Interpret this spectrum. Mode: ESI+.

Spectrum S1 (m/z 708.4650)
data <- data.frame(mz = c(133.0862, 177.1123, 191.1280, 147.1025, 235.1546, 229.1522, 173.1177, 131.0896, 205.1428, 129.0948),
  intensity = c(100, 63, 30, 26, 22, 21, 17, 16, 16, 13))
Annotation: Low-mass fragments fit 173.1177 C9H17O3+, 133.0862 C6H13O3+. Commonly read as 133.0862 (polyethylene glycol unit), though other structures fit. RT 7.5 min.

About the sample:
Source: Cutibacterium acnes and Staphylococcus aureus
Acquired on: maXis
Study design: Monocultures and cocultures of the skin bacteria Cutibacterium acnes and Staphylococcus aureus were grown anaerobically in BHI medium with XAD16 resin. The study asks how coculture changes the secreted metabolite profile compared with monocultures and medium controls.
Treatment: coculture
Medium: BHI with XAD16
Method: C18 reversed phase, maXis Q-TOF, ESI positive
Material: culture XAD16 extract
Extract: methanol-water (4:1)
Strain: KPA171202 and JE2
Setting: anaerobic
Project: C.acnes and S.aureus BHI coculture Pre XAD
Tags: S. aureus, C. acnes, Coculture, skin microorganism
